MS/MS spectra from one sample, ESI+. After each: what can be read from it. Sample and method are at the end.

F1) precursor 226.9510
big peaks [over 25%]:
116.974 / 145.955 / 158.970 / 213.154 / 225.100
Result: Reads as inorganic or metal-containing ion. Confidence 0.65. Observed at 494 s.

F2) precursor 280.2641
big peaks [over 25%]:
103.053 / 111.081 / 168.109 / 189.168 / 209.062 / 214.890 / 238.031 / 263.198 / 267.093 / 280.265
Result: Best ion formula, uncertain: C18H34NO+. Another ion of the same compound would help confirm this. Much of the strong signal is not assigned to this ion. Observed at 317 s.

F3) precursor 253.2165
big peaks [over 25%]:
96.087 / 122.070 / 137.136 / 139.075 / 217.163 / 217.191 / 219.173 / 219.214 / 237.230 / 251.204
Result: Best ion formula, uncertain: C16H29O2+. Much of the strong signal is not assigned to this ion. Observed at 349 s.

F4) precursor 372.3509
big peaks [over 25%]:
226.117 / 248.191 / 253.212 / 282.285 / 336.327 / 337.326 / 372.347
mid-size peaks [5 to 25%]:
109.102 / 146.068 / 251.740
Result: Best ion formula, uncertain: C22H46NO3+. This scan alone may not settle the call. Much of the strong signal is not assigned to this ion. Observed at 362 s.

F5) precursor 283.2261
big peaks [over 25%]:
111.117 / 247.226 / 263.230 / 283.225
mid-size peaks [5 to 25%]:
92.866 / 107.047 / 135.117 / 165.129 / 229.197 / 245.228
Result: Best ion formula, uncertain: C17H31O3+. Another ion of the same compound would help confirm this. Much of the strong signal is not assigned to this ion. Observed at 372 s.

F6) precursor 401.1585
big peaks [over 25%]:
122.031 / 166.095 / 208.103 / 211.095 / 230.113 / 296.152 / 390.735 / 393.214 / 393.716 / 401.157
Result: Best ion formula, uncertain: C22H25O7+. This spectrum alone may not be enough to confirm it. Much of the strong signal is not assigned to this ion. Observed at 196 s.

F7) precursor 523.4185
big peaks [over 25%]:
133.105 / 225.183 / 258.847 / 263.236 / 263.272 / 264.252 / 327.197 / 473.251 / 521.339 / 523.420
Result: Best ion formula, uncertain: C28H59O8+. Another ion of the same compound would help confirm this. Observed at 453 s.

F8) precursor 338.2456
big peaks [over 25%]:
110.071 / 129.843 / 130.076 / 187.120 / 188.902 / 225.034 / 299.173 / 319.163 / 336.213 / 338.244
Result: Best ion formula, uncertain: C18H32N3O3+. This scan alone may not settle the call. Much of the strong signal is not assigned to this ion. Observed at 275 s.

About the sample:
Organism or sample type: Homo sapiens
Acquired on: maXis
Preparation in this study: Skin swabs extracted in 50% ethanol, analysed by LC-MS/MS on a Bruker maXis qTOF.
Run details: time: day 5; material: facial skin swab
Study: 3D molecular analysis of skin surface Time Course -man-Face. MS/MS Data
